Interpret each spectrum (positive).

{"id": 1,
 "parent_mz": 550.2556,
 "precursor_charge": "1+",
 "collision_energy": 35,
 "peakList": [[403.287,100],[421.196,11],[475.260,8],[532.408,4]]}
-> Tentative formulas, best first: C25H41N3NaO7S+ 0.24. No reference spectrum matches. RT 4670 s.

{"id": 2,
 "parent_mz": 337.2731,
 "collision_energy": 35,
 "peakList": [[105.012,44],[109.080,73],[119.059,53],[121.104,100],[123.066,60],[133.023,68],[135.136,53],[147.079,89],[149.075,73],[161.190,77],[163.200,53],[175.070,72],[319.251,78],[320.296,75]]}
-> Ion formula probably C21H37O3+. A better scan would help confirm this. Much of the strong signal is not assigned to this ion. RT 4687 s.

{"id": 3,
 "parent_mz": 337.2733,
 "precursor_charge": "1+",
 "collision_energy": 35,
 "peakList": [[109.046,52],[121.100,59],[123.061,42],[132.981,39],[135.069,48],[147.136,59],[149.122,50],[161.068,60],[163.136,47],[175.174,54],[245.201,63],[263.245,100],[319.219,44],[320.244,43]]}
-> Ion formula probably C21H37O3+. A better scan would help confirm this. Much of the strong signal is not assigned to this ion. RT 4688 s.

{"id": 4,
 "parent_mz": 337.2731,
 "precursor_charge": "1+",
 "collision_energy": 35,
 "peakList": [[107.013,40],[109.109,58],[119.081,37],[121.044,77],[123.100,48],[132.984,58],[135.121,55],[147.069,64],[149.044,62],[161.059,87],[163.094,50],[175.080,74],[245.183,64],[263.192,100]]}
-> Ion formula probably C21H37O3+. A better scan would help confirm this. Much of the strong signal is not assigned to this ion. RT 4697 s.

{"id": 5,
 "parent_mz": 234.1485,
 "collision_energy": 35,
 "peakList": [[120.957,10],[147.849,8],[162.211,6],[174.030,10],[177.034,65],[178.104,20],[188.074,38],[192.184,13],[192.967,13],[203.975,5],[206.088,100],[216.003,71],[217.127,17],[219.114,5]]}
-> Ion formula probably C14H20NO2+. A better scan would help confirm this. Much of the strong signal is not assigned to this ion. RT 4730 s.

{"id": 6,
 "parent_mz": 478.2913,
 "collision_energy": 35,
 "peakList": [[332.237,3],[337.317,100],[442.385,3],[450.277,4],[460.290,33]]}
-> Ion formula probably C23H45NO7P+. A better scan would help confirm this. RT 4760 s.

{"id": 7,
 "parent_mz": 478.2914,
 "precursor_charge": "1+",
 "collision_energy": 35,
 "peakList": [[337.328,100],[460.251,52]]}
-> Ion formula probably C23H45NO7P+. A better scan would help confirm this. RT 4761 s.

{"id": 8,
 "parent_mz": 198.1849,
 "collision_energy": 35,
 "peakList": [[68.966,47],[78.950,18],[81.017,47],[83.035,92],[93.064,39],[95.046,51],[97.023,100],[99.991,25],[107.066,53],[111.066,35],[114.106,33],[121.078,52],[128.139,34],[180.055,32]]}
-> Ion formula probably C12H24NO+. Much of the strong signal is not assigned to this ion. RT 4763 s.

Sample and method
Listed for the study as a whole: Petroselinum crispum, blank sample
Instrument: LTQ-FT (Thermo Fisher Scientific)
This injection: tissue: root; treatment: cultivation shelf grown; cultivar: Paramount
Study: LC-MS analysis of parsley
